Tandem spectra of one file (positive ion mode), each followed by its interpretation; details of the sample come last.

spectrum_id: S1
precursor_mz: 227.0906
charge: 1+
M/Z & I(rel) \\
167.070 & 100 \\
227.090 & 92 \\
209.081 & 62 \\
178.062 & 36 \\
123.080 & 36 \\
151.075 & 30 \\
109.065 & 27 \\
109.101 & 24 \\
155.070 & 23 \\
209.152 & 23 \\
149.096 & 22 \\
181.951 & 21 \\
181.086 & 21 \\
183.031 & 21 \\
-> Precursor loses H2O to 209.081, CH2O2 to 181.086, C2H4O2 to 167.070. By mass alone: 155.070 C8H11O3+, 151.075 C9H11O2+, 149.096 C10H13O+, 109.101 C8H13+, 109.065 C7H9O+. Retention time: 1.1 min.

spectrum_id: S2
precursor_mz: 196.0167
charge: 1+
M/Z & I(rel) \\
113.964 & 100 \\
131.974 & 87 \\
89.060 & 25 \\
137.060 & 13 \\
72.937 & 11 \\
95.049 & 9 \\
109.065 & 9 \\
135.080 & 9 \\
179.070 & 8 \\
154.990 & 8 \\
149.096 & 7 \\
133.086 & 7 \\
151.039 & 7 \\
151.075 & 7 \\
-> Probably not a sample metabolite as such: iron adduct ion, FeC6H10N3O+. (p = 0.52). Retention time: 1.0 min.

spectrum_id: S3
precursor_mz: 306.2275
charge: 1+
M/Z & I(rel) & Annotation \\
225.148 & 100 & C13H21O3+ loss of C2H11NO2 \\
207.138 & 85 & C13H19O2+ loss of C2H13NO3 \\
113.060 & 70 & C6H9O2+ loss of C9H23NO3 \\
139.039 & 53 & C7H7O3+ loss of C8H25NO2 \\
127.039 & 45 & C6H7O3+ loss of C9H25NO2 \\
99.044 & 40 & C5H7O2+ \\
265.104 & 35 &  \\
114.063 & 33 &  \\
185.081 & 33 &  \\
103.039 & 33 & C4H7O3+ \\
123.044 & 31 & C7H7O2+ loss of C8H25NO3 \\
85.028 & 31 & C4H5O2+ \\
149.096 & 26 & C10H13O+ loss of C5H19NO4 \\
143.106 & 25 & C8H15O2+ loss of C7H17NO3 \\
-> Ion formula probably C15H32NO5+. The call may need more than this one scan. (p = 0.63). Retention time: 1.4 min.

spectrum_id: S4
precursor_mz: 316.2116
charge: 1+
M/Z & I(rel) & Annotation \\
316.211 & 100 & C16H30NO5+ (precursor) \\
216.123 & 57 & C10H18NO4+ loss of C6H12O \\
102.091 & 27 & C5H12NO+ \\
176.092 & 17 & C7H14NO4+ loss of C9H16O \\
159.065 & 10 & C7H11O4+ loss of C9H19NO \\
123.117 & 7 & C9H15+ loss of C7H15NO5 \\
149.060 & 5 & C9H9O2+ loss of C7H21NO3 \\
150.063 & 4 &  \\
217.126 & 3 &  \\
115.039 & 3 & C5H7O3+ \\
85.065 & 3 & C5H9O+ \\
194.057 & 2 &  \\
197.081 & 2 &  \\
209.081 & 2 &  \\
-> Tentatively COC(=O)CCC(=O)OCCN1C(C)(C)CC(O)CC1(C)C (C16H29NO5, [M+H]+). (p = 0.63). Retention time: 1.2 min.
Ranked candidates for C16H29NO5 [M+H]+: COC(=O)CCC(=O)OCCN1C(C)(C)CC(O)CC1(C)C 0.63; C=C(CC(=O)OC)OOCCN1C(C)(C)CC(O)CC1(C)C 0.06; COC(=O)CCC(=O)OCCN1C(C)(C)CCC(O)C1(C)C 0.03; none of these 0.28

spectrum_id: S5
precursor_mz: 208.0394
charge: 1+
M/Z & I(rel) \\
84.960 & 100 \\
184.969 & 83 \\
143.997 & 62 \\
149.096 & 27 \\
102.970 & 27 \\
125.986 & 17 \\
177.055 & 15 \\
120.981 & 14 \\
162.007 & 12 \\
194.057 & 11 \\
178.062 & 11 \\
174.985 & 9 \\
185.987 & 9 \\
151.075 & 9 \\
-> No confident match or formula. Retention time: 1.4 min.

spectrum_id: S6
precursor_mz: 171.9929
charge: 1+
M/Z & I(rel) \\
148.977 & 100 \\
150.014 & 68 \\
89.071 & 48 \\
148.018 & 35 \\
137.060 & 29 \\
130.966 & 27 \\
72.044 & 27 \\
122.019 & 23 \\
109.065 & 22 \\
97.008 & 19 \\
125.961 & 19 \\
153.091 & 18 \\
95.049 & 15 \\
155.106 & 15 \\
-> Probably not a sample metabolite as such: iron adduct ion, FeC4H8N2O2+. A better scan would help confirm this. (p = 0.92). Retention time: 1.1 min.

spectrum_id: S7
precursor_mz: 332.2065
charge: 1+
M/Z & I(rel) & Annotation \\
149.060 & 100 & C9H9O2+ loss of C7H21NO4 \\
167.070 & 67 & C9H11O3+ loss of C7H19NO3 \\
137.060 & 60 & C8H9O2+ loss of C8H21NO4 \\
105.033 & 7 & C7H5O+ \\
288.100 & 7 &  \\
150.063 & 6 &  \\
308.900 & 4 &  \\
123.044 & 3 &  \\
113.060 & 3 &  \\
139.039 & 3 &  \\
301.106 & 2 &  \\
161.060 & 2 &  \\
153.054 & 1 &  \\
99.044 & 1 &  \\
-> C16H30NO6+; most likely C16H26O6 as [M+NH4]+. No structure assigned. A better scan would help confirm this. (p = 0.72). Retention time: 1.2 min.

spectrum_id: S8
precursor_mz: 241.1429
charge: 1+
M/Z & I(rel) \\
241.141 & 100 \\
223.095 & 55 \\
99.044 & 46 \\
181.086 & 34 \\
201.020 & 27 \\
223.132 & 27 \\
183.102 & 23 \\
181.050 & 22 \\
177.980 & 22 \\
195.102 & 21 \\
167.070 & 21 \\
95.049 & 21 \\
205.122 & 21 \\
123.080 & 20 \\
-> Precursor loses H2O to 223.132, 2 H2O to 205.122, C2H6O to 195.102. By mass alone: 99.044 C5H7O2+, 95.049 C6H7O+. Retention time: 1.4 min.

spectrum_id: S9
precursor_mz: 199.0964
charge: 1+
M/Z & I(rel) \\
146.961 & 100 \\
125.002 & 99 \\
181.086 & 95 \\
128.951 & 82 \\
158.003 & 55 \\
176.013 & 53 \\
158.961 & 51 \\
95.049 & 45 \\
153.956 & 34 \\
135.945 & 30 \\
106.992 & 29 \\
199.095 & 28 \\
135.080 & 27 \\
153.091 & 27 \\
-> C10H15O4+; most likely C10H14O4 as [M+H]+. No structure assigned. Much of the strong signal is not assigned to this ion. Retention time: 1.1 min.

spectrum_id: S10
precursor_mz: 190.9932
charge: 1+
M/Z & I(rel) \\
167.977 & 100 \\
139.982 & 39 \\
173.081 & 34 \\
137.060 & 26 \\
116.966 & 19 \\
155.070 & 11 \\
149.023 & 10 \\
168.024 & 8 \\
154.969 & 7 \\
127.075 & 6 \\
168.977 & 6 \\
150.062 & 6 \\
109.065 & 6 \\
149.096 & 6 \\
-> Reads as inorganic or metal-containing ion. A better scan would help confirm this. (p = 0.78). Retention time: 1.2 min.

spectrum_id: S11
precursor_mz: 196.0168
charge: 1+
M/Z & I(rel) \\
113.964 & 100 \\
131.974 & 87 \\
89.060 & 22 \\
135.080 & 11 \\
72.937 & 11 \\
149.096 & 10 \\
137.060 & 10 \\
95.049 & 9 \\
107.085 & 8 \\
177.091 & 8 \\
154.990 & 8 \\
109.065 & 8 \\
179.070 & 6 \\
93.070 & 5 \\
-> Probably not a sample metabolite as such: iron adduct ion, FeC6H10N3O+. (p = 0.52). Retention time: 1.2 min.

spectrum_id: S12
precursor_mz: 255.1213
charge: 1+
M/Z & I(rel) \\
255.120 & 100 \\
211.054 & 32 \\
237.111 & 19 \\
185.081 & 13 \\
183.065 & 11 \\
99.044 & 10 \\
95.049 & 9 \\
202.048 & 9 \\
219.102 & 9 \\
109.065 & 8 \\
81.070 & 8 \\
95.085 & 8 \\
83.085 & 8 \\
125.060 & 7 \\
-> Precursor loses H2O to 237.111. By mass alone: 125.060 C7H9O2+, 109.065 C7H9O+, 99.044 C5H7O2+, 95.085 C7H11+, 95.049 C6H7O+, 83.085 C6H11+, 81.070 C6H9+. Retention time: 1.2 min.

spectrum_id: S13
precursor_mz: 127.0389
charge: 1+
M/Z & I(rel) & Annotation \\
127.039 & 100 & C6H7O3+ (precursor) \\
81.070 & 25 &  \\
109.028 & 24 & C6H5O2+ loss of H2O \\
85.028 & 10 & C4H5O2+ loss of C2H2O \\
85.065 & 10 &  \\
109.065 & 9 &  \\
81.033 & 9 & C5H5O+ loss of CH2O2 \\
83.049 & 8 & C5H7O+ loss of CO2 \\
99.080 & 5 &  \\
71.049 & 5 & C4H7O+ loss of C2O2 \\
82.065 & 4 &  \\
79.054 & 3 &  \\
99.044 & 3 & C5H7O2+ loss of CO \\
57.034 & 2 & C3H5O+ loss of C3H2O2 \\
-> Composition C6H7O3+; not identified further. (p = 1.00). Retention time: 1.1 min.

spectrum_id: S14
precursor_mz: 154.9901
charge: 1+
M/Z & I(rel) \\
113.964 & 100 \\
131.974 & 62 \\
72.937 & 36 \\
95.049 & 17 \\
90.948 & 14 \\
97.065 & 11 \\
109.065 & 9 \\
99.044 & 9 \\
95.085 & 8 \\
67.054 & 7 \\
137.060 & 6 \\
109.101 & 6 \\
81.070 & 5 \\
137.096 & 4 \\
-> Probably not a sample metabolite as such: iron adduct ion, FeC4H7N2O+. (p = 0.89). Retention time: 1.1 min.

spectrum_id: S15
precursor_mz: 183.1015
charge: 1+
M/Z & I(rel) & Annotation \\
113.964 & 100 &  \\
165.091 & 75 & C10H13O2+ loss of H2O \\
125.060 & 74 & C7H9O2+ loss of C3H6O \\
131.974 & 52 &  \\
123.080 & 52 &  \\
183.101 & 49 & C10H15O3+ (precursor) \\
159.969 & 46 &  \\
137.096 & 43 & C9H13O+ loss of CH2O2 \\
99.044 & 33 & C5H7O2+ loss of C5H8O \\
141.958 & 31 &  \\
93.070 & 28 & C7H9+ loss of C3H6O3 \\
95.085 & 26 & C7H11+ loss of C3H4O3 \\
97.065 & 22 & C6H9O+ loss of C4H6O2 \\
155.106 & 21 & C9H15O2+ loss of CO \\
-> C10H15O3+; most likely C10H14O3 as [M+H]+. No structure assigned. (p = 0.79). Retention time: 1.2 min.

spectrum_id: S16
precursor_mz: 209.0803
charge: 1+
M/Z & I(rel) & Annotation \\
209.080 & 100 & C11H13O4+ (precursor) \\
84.960 & 48 &  \\
177.055 & 45 & C10H9O3+ loss of CH4O \\
169.049 & 40 & C8H9O4+ loss of C3H4 \\
194.057 & 39 & C10H10O4+• \\
151.075 & 38 & C9H11O2+ loss of C2H2O2 \\
178.062 & 37 & C10H10O3+• \\
55.018 & 26 & C3H3O+ loss of C8H10O3 \\
109.065 & 23 & C7H9O+ loss of C4H4O3 \\
143.997 & 23 &  \\
149.060 & 23 & C9H9O2+ loss of C2H4O2 \\
149.096 & 22 &  \\
123.080 & 21 &  \\
185.987 & 20 &  \\
-> Composition C11H13O4+; not identified further. A better scan would help confirm this. (p = 0.95). Retention time: 1.3 min.

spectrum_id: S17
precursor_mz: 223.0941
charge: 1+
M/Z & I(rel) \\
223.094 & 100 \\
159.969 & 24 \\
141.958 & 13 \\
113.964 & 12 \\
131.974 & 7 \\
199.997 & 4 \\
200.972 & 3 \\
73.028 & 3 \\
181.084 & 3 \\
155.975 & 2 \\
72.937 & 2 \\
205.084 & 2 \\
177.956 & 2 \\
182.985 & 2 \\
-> Ion formula probably C10H16NaO4+. Another ion of the same compound would help confirm this. Retention time: 1.1 min.

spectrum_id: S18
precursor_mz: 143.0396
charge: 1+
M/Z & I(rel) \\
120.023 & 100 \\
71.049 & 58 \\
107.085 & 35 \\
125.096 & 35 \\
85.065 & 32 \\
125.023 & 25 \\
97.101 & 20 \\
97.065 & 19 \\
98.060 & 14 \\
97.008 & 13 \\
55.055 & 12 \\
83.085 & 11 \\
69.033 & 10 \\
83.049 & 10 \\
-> By mass alone: 98.060 C5H8NO+, 97.065 C6H9O+, 83.049 C5H7O+, 71.049 C4H7O+, 69.033 C4H5O+. Retention time: 1.3 min.

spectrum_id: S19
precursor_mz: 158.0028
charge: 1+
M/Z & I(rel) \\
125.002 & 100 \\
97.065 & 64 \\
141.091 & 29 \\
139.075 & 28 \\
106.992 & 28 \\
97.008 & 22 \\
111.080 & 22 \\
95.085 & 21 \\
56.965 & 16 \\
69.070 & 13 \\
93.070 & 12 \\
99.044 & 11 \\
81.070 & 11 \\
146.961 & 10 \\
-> Unknown. Retention time: 1.4 min.

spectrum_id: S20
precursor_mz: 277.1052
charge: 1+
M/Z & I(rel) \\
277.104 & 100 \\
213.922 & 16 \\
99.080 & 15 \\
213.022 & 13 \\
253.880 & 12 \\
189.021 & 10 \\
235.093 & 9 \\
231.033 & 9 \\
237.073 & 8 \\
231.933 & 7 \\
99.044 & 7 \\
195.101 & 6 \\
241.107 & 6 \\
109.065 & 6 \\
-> By mass alone: 109.065 C7H9O+, 99.080 C6H11O+, 99.044 C5H7O2+. Retention time: 1.0 min.

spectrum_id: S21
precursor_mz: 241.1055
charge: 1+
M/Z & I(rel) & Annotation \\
241.105 & 100 & C10H18NaO5+ (precursor) \\
99.044 & 25 & C5H7O2+ loss of C5H11NaO3 \\
223.095 & 25 &  \\
181.086 & 17 & C10H13O3+ loss of H5NaO2 \\
223.132 & 15 &  \\
95.049 & 15 & C6H7O+ loss of C4H11NaO4 \\
181.050 & 12 &  \\
123.080 & 11 &  \\
183.101 & 11 & C10H15O3+ loss of H3NaO2 \\
177.980 & 11 &  \\
195.101 & 10 &  \\
167.069 & 10 & C9H11O3+ loss of CH7NaO2 \\
205.086 & 9 &  \\
201.020 & 9 &  \\
-> Ion formula probably C10H18NaO5+. Another ion of the same compound would help confirm this. (p = 0.51). Retention time: 1.4 min.

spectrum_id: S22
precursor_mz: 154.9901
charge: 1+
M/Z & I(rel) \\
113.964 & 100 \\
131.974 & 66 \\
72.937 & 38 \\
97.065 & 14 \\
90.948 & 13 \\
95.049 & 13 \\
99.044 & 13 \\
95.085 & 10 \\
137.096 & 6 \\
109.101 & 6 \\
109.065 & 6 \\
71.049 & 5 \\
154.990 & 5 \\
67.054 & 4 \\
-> Probably not a sample metabolite as such: iron adduct ion, FeC4H7N2O+. (p = 0.89). Retention time: 1.4 min.

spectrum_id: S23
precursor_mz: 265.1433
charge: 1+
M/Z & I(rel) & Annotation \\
265.143 & 100 & C15H21O4+ (precursor) \\
247.133 & 56 & C15H19O3+ loss of H2O \\
175.075 & 55 & C11H11O2+ loss of C4H10O2 \\
223.094 & 52 &  \\
135.080 & 47 & C9H11O+ loss of C6H10O3 \\
203.106 & 46 & C13H15O2+ loss of C2H6O2 \\
187.112 & 39 & C13H15O+ loss of C2H6O3 \\
161.096 & 31 & C11H13O+ loss of C4H8O3 \\
201.127 & 31 & C14H17O+ loss of CH2O2 + H2O \\
175.111 & 30 & C12H15O+ loss of C3H6O3 \\
165.091 & 29 & C10H13O2+ loss of C5H8O2 \\
229.122 & 29 & C15H17O2+ loss of 2 H2O \\
159.117 & 25 & C12H15+ loss of C3H6O4 \\
119.085 & 24 & C9H11+ loss of C6H10O4 \\
-> C15H21O4+; most likely C15H20O4 as [M+H]+. No structure assigned. (p = 0.84). Retention time: 1.5 min.

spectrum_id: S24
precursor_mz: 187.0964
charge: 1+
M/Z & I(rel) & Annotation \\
123.080 & 100 &  \\
155.034 & 58 &  \\
151.075 & 48 & C9H11O2+ loss of 2 H2O \\
169.086 & 34 & C9H13O3+ loss of H2O \\
154.058 & 31 &  \\
141.091 & 28 & C8H13O2+ loss of CH2O2 \\
81.070 & 28 & C6H9+ loss of C3H6O4 \\
95.085 & 27 & C7H11+ loss of C2H4O4 \\
127.039 & 22 & C6H7O3+ loss of C3H8O \\
187.098 & 15 & C9H15O4+ (precursor) \\
109.065 & 13 & C7H9O+ loss of C2H6O3 \\
105.070 & 12 & C8H9+ loss of CH6O4 \\
141.055 & 11 & C7H9O3+ loss of C2H6O \\
127.075 & 11 & C7H11O2+ loss of C2H4O2 \\
-> C9H15O4+; most likely C9H14O4 as [M+H]+. No structure assigned. (p = 0.87). Retention time: 1.3 min.

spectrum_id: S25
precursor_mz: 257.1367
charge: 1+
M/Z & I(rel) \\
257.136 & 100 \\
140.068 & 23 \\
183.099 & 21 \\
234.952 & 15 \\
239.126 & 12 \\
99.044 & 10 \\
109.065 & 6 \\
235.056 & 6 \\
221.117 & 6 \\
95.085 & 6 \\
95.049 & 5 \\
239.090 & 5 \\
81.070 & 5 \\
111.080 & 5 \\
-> Precursor loses H2O to 239.126. By mass alone: 111.080 C7H11O+, 109.065 C7H9O+, 99.044 C5H7O2+, 95.085 C7H11+, 95.049 C6H7O+, 81.070 C6H9+. Retention time: 1.1 min.

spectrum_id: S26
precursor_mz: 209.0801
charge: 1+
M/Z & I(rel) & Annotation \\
209.080 & 100 & C11H13O4+ (precursor) \\
177.054 & 45 & C10H9O3+ loss of CH4O \\
84.960 & 38 &  \\
151.075 & 37 & C9H11O2+ loss of C2H2O2 \\
194.057 & 35 & C10H10O4+• \\
178.062 & 31 & C10H10O3+• \\
109.065 & 27 & C7H9O+ loss of C4H4O3 \\
169.049 & 27 & C8H9O4+ loss of C3H4 \\
55.018 & 25 & C3H3O+ loss of C8H10O3 \\
149.060 & 24 & C9H9O2+ loss of C2H4O2 \\
149.096 & 23 &  \\
186.965 & 19 &  \\
143.997 & 19 &  \\
185.987 & 19 &  \\
-> Ion formula probably C11H13O4+. A better scan would help confirm this. (p = 0.89). Retention time: 1.1 min.

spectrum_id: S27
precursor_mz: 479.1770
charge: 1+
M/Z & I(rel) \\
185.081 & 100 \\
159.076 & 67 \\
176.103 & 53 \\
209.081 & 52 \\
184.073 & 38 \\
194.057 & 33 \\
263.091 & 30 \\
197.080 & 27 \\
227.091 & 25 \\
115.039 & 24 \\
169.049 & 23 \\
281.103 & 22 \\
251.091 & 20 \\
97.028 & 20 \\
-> By mass alone: 159.076 C6H11N2O3+, 115.039 C5H7O3+, 97.028 C5H5O2+. Ranked ion formulas (unconfirmed): C21H27N4O9+, score 0.30. Retention time: 1.1 min.

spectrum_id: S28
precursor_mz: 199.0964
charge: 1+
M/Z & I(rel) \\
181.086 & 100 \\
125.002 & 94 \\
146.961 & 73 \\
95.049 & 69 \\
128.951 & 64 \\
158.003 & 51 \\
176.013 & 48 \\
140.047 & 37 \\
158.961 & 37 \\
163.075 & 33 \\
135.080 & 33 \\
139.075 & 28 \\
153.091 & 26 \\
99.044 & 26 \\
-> C10H15O4+; most likely C10H14O4 as [M+H]+. No structure assigned. Much of the strong signal is not assigned to this ion. Retention time: 1.5 min.

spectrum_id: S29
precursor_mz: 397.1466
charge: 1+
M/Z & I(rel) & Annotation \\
397.145 & 100 & C17H26NaO9+ (precursor) \\
235.094 & 13 & C11H16NaO4+ loss of C6H10O5 \\
234.086 & 11 & C11H15NaO4+• \\
167.070 & 8 & C9H11O3+ \\
185.042 & 4 & C6H10NaO5+ \\
366.127 & 1 &  \\
219.062 & 1 & C10H12NaO4+ loss of C7H14O5 \\
345.134 & 1 &  \\
367.134 & 1 &  \\
236.098 & 1 &  \\
140.068 & 1 &  \\
264.138 & 1 &  \\
-> [M+Na]+ of C17H26O9; a weak lead is Dihydrosyringin, COc1cc(CCCO)cc(OC)c1OC1OC(CO)C(O)C(O)C1O or something close to it. (p = 0.51). Retention time: 1.5 min.
Ranked candidates for C17H26O9 [M+Na]+: Dihydrosyringin, COc1cc(CCCO)cc(OC)c1OC1OC(CO)C(O)C(O)C1O 0.41; none of these 0.59

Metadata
Mass spectrometer: Q Exactive
Sample: run type: blank; method: C18 positive ESI Q Exactive Plus
Dataset: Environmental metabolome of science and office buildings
Tags: built environment
Repository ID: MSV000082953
